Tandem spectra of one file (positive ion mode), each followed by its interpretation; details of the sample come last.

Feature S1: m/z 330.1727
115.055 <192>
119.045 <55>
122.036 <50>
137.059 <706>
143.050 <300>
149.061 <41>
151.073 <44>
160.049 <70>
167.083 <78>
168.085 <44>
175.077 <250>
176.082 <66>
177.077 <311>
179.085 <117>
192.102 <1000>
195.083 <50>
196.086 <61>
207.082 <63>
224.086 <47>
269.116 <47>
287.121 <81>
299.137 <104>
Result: [M+H]+ of C19H23NO4, probably Reticuline, COc1ccc(CC2c3cc(O)c(OC)cc3CCN2C)cc1O. Observed at 120 s.
Structure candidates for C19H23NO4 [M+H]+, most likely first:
0.77 Reticuline, COc1ccc(CC2c3cc(O)c(OC)cc3CCN2C)cc1O
0.04 COc1ccc(CC2c3cc(OC)c(O)cc3CCN2C)cc1O
0.19 something else
Fragment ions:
115.055 = C9H7+
137.059 = C8H9O2+ from *Cc1ccc(OC)c(O)c1
143.050 = C10H7O+
149.061 = C9H9O2+
175.077 = C11H11O2+
179.085 = C14H11+
192.102 = C11H14NO2+ from *C1c2cc(O)c(OC)cc2CCN1C
195.083 = C14H11O+
269.116 = C17H17O3+

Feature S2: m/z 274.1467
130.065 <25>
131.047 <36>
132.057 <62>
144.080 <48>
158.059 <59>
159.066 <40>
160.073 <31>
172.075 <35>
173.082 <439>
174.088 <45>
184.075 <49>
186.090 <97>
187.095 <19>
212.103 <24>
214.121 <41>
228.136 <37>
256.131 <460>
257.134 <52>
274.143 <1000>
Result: Best ion formula, uncertain: C16H20NO3+. Observed at 137 s.
Fragment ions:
130.065 = C9H8N+
144.080 = C10H10N+
158.059 = C10H8NO+
172.075 = C11H10NO+
184.075 = C12H10NO+
186.090 = C12H12NO+
214.121 = C14H16NO+
228.136 = C15H18NO+
256.131 = C16H18NO2+
274.143 = C16H20NO3+ (precursor)

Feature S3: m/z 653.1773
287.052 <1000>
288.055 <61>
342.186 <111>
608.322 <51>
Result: Likely formula C29H32O17 ([M+H]+, ion C29H33O17+). A better scan would help confirm this. Observed at 142 s.
Structure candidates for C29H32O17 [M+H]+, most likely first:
0.21 COc1cc(-c2oc3c(OC)c(O)cc(O)c3c(=O)c2OC2OC(COC(=O)CC(C)(O)CC(=O)O)C(O)C(O)C2O)ccc1O
0.05 COc1cc(-c2oc3cc(O)c(OC)c(O)c3c(=O)c2OC2OC(COC(=O)CC(C)(O)CC(=O)O)C(O)C(O)C2O)ccc1O (in silico)
0.74 something else

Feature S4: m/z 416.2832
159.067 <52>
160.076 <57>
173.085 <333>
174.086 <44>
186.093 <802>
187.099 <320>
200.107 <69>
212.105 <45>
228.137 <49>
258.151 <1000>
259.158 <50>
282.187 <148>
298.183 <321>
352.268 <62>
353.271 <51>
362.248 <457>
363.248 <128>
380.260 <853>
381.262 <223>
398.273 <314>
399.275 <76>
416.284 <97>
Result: Best ion formula, uncertain: C25H38NO4+. Observed at 167 s.
Fragment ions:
159.067 = C7H11O4+
160.076 = C10H10NO+
186.093 = C12H12NO+
200.107 = C13H14NO+
228.137 = C15H18NO+
258.151 = C16H20NO2+
282.187 = C19H24NO+
298.183 = C19H24NO2+
362.248 = C25H32NO+
380.260 = C25H34NO2+
398.273 = C25H36NO3+
416.284 = C25H38NO4+ (precursor)

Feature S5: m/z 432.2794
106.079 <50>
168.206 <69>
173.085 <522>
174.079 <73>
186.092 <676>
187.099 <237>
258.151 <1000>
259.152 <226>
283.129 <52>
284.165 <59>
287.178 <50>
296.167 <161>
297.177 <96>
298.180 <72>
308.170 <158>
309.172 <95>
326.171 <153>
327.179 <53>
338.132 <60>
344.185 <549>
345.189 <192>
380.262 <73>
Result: Likely formula C25H37NO5 ([M+H]+, ion C25H38NO5+). A better scan would help confirm this. Observed at 174 s.
Fragment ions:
186.092 = C12H12NO+
258.151 = C16H20NO2+
284.165 = C18H22NO2+
287.178 = C22H23+
298.180 = C19H24NO2+
309.172 = C17H25O5+
344.185 = C20H26NO4+

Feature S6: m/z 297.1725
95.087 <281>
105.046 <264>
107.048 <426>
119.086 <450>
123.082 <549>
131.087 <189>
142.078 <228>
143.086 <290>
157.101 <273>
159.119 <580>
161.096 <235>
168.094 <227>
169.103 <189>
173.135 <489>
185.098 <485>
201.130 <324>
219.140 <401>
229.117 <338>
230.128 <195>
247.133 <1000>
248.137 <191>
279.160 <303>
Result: Best ion formula, uncertain: C16H25O5+. Observed at 185 s.
Fragment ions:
95.087 = C7H11+
107.048 = C7H7O+
119.086 = C9H11+
123.082 = C8H11O+
131.087 = C10H11+
143.086 = C11H11+
157.101 = C12H13+
161.096 = C11H13O+
185.098 = C13H13O+
219.140 = C14H19O2+
247.133 = C15H19O3+
279.160 = C16H23O4+

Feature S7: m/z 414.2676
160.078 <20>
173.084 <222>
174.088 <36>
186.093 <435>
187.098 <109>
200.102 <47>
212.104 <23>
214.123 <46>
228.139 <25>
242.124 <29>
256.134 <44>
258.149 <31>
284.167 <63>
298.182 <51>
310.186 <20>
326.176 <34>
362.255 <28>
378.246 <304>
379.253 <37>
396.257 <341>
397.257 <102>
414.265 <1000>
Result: Best ion formula, uncertain: C25H36NO4+. Observed at 188 s.
Fragment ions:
160.078 = C10H10NO+
186.093 = C12H12NO+
214.123 = C14H16NO+
228.139 = C15H18NO+
256.134 = C16H18NO2+
258.149 = C16H20NO2+
284.167 = C18H22NO2+
298.182 = C19H24NO2+
326.176 = C20H24NO3+
378.246 = C25H32NO2+
396.257 = C25H34NO3+
414.265 = C25H36NO4+ (precursor)

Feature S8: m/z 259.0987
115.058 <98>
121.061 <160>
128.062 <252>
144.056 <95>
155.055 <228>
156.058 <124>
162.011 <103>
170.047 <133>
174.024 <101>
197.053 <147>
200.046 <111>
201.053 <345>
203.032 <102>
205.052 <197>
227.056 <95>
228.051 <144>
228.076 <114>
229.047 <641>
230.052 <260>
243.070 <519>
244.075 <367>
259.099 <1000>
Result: Best ion formula, uncertain: C15H15O4+. Much of the strong signal is not assigned to this ion. Observed at 194 s.

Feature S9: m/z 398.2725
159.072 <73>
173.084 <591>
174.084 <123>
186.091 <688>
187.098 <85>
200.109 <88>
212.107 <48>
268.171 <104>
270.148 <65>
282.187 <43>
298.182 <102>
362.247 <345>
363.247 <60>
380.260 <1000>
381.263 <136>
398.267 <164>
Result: Likely formula C25H35NO3 ([M+H]+, ion C25H36NO3+). Class: Quinolines and derivatives. Observed at 195 s.
Structure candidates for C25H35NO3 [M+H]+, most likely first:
0.08 CCCCCC=CC=CC(CCCCCc1cc(=O)c2ccccc2n1C)OO (in silico)
0.04 CCCCCC1OC1C=CC(O)CCCCCc1cc(=O)c2ccccc2n1C (in silico)
0.88 something else
Fragment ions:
186.091 = C12H12NO+
200.109 = C13H14NO+
212.107 = C14H14NO+
268.171 = C18H22NO+
270.148 = C17H20NO2+
282.187 = C19H24NO+
298.182 = C19H24NO2+
362.247 = C25H32NO+
380.260 = C25H34NO2+
398.267 = C25H36NO3+ (precursor)

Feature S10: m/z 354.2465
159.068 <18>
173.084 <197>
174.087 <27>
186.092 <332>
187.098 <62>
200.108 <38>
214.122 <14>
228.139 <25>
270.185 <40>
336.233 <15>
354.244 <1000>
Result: Likely formula C23H31NO2 ([M+H]+, ion C23H32NO2+). Observed at 207 s.
Fragment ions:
186.092 = C12H12NO+
200.108 = C13H14NO+
214.122 = C14H16NO+
228.139 = C15H18NO+
270.185 = C18H24NO+
336.233 = C23H30NO+
354.244 = C23H32NO2+ (precursor)

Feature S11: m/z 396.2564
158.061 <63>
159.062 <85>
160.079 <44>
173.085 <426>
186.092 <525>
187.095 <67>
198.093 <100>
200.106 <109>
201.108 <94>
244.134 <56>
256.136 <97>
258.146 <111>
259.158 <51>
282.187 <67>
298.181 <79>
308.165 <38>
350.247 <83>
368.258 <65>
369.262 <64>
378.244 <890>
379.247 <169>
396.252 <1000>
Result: Likely formula C25H33NO3 ([M+H]+, ion C25H34NO3+). Observed at 208 s.
Structure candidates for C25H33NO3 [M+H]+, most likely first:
0.12 Cn1c(CCCCCC=CCC=CCCCCC(=O)O)cc(=O)c2ccccc21 (in silico)
0.88 something else
Fragment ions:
158.061 = C10H8NO+
186.092 = C12H12NO+
198.093 = C13H12NO+
200.106 = C13H14NO+
244.134 = C15H18NO2+
258.146 = C16H20NO2+
282.187 = C19H24NO+
298.181 = C19H24NO2+
308.165 = C20H22NO2+
350.247 = C24H32NO+
368.258 = C24H34NO2+
378.244 = C25H32NO2+
396.252 = C25H34NO3+ (precursor)

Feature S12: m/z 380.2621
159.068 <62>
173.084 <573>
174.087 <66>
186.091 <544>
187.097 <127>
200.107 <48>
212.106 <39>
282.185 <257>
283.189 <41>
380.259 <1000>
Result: Best ion formula, uncertain: C25H34NO2+. Observed at 224 s.
Fragment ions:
186.091 = C12H12NO+
200.107 = C13H14NO+
212.106 = C14H14NO+
282.185 = C19H24NO+
380.259 = C25H34NO2+ (precursor)

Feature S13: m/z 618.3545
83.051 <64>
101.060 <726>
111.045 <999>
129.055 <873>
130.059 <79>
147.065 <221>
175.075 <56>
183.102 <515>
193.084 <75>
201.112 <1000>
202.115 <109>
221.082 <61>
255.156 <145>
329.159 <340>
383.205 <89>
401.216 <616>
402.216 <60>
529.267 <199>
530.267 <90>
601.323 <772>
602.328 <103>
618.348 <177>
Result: [M+NH4]+ of C30H48O12; best candidate, uncertain: (AA-BD)3 cyclic, O=C1CCCCC(=O)OCCCCOC(=O)CCCCC(=O)OCCCCOC(=O)CCCCC(=O)OCCCCO1. Class: Carboxylic acids and derivatives. Observed at 230 s.
Structure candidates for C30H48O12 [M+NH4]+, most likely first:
0.61 (AA-BD)3 cyclic, O=C1CCCCC(=O)OCCCCOC(=O)CCCCC(=O)OCCCCOC(=O)CCCCC(=O)OCCCCO1
0.39 something else
Fragment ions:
83.051 = C5H7O+
101.060 = C5H9O2+
111.045 = C6H7O2+
129.055 = C6H9O3+
147.065 = C6H11O4+
175.075 = C11H11O2+
183.102 = C10H15O3+
193.084 = C11H13O3+
201.112 = C10H17O4+
221.082 = C12H13O4+
255.156 = C14H23O4+
329.159 = C16H25O7+
383.205 = C20H31O7+
401.216 = C20H33O8+
529.267 = C26H41O11+
601.323 = C30H49O12+
618.348 = C30H52NO12+ (precursor)

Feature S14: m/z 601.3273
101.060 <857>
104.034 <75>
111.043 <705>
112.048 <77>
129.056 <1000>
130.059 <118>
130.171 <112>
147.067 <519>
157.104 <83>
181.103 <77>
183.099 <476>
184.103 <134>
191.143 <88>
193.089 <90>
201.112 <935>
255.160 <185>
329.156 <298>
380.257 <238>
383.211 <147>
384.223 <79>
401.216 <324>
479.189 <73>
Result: [M+H]+ of C30H48O12, probably (AA-BD)3 cyclic, O=C1CCCCC(=O)OCCCCOC(=O)CCCCC(=O)OCCCCOC(=O)CCCCC(=O)OCCCCO1. Class: Carboxylic acids and derivatives. Observed at 231 s.
Structure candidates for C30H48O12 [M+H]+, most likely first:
0.77 (AA-BD)3 cyclic, O=C1CCCCC(=O)OCCCCOC(=O)CCCCC(=O)OCCCCOC(=O)CCCCC(=O)OCCCCO1
0.23 something else
Fragment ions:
101.060 = C5H9O2+
111.043 = C6H7O2+
129.056 = C6H9O3+
147.067 = C6H11O4+
181.103 = C14H13+
191.143 = C13H19O+
201.112 = C10H17O4+
255.160 = C14H23O4+
401.216 = C20H33O8+

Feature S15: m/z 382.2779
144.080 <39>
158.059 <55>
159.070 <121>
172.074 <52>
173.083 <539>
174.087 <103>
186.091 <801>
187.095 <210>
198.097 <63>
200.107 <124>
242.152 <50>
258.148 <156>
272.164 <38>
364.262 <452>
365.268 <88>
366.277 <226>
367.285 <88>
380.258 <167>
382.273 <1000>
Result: Likely formula C25H35NO2 ([M+H]+, ion C25H36NO2+). Class: Quinolines and derivatives. Observed at 236 s.
Fragment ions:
144.080 = C10H10N+
158.059 = C10H8NO+
172.074 = C11H10NO+
186.091 = C12H12NO+
200.107 = C13H14NO+
242.152 = C16H20NO+
258.148 = C16H20NO2+
272.164 = C17H22NO2+
364.262 = C25H34NO+
382.273 = C25H36NO2+ (precursor)

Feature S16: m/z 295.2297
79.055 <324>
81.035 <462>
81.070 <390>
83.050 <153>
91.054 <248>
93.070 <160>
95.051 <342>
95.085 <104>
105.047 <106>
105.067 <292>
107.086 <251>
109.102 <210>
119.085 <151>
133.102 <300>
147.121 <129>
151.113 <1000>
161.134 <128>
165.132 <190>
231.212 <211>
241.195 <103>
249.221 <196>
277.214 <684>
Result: Tentatively the lipid FA 18:3;O (C18H30O3, [M+H]+). Observed at 238 s.
Fragment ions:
79.055 = C6H7+
81.035 = C5H5O+
81.070 = C6H9+
83.050 = C5H7O+
91.054 = C7H7+
93.070 = C7H9+
95.051 = C6H7O+
95.085 = C7H11+
107.086 = C8H11+
109.102 = C8H13+
119.085 = C9H11+
133.102 = C10H13+
151.113 = C10H15O+
161.134 = C12H17+
231.212 = C17H27+
241.195 = C18H25+
249.221 = C17H29O+
277.214 = C18H29O2+

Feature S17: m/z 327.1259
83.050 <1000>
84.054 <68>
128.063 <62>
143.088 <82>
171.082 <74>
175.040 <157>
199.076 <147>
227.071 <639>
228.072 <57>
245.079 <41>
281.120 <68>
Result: Best ion formula, uncertain: C19H19O5+. A better scan would help confirm this. Observed at 244 s.
Fragment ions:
83.050 = C5H7O+
171.082 = C12H11O+
175.040 = C10H7O3+
199.076 = C13H11O2+
227.071 = C14H11O3+
245.079 = C14H13O4+
281.120 = C18H17O3+

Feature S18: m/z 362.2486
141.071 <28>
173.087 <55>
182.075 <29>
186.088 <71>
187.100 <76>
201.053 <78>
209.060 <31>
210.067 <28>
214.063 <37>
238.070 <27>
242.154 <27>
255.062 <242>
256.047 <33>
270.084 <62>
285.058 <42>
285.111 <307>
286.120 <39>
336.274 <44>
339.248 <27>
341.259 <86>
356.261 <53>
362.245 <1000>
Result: Best ion formula, uncertain: C23H33NNaO+. This ion alone may not settle the call. Observed at 256 s.

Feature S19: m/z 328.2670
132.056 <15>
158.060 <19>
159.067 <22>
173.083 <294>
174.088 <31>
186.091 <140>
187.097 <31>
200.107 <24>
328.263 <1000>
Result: Likely formula C22H33NO ([M+H]+, ion C22H34NO+). Observed at 258 s.
Structure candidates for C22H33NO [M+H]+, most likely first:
0.30 2-dodecyl-1-methylquinolin-4-one, CCCCCCCCCCCCc1cc(=O)c2ccccc2n1C
0.70 something else
Fragment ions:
158.060 = C10H8NO+
186.091 = C12H12NO+
200.107 = C13H14NO+
328.263 = C22H34NO+ (precursor)

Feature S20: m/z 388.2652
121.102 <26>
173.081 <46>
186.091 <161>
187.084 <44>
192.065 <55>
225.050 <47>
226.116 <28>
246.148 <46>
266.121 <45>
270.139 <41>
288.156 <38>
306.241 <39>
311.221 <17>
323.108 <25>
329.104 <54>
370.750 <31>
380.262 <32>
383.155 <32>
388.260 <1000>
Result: Best ion formula, uncertain: C25H35NNaO+. This ion alone may not settle the call. Observed at 265 s.

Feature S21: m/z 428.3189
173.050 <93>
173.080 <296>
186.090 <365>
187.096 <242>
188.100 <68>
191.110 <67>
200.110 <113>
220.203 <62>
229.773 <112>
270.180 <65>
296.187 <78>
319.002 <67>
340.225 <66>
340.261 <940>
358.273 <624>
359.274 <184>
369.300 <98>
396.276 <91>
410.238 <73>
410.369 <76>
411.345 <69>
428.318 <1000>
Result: Best ion formula, uncertain: C27H42NO3+. A better scan would help confirm this. Observed at 265 s.
Fragment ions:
186.090 = C12H12NO+
340.225 = C22H30NO2+
340.261 = C23H34NO+
358.273 = C23H36NO2+
428.318 = C27H42NO3+ (precursor)

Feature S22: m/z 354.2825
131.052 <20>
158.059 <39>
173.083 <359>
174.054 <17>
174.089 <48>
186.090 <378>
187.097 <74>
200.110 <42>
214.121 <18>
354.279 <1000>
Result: Likely formula C24H35NO ([M+H]+, ion C24H36NO+). Class: Quinolines and derivatives. Observed at 269 s.
Structure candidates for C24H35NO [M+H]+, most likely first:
0.21 1-methyl-2-[(Z)-tetradec-5-enyl]quinolin-4-one, CCCCCCCCC=CCCCCc1cc(=O)c2ccccc2n1C
0.10 1-methyl-2-[(Z)-tetradec-8-enyl]quinolin-4-one, CCCCCC=CCCCCCCCc1cc(=O)c2ccccc2n1C
0.06 1-methyl-2-tetradec-13-enylquinolin-4-one, C=CCCCCCCCCCCCCc1cc(=O)c2ccccc2n1C
0.63 something else
Fragment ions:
158.059 = C10H8NO+
186.090 = C12H12NO+
214.121 = C14H16NO+
354.279 = C24H36NO+ (precursor)

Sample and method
MS platform: Maxis II HD Bruker q-TOF
Material: 4-[2-(3,5-dimethyl-2-oxocyclohexyl)-2-hydroxyethyl]piperidine-2,6-dione
Run type: standard
Title: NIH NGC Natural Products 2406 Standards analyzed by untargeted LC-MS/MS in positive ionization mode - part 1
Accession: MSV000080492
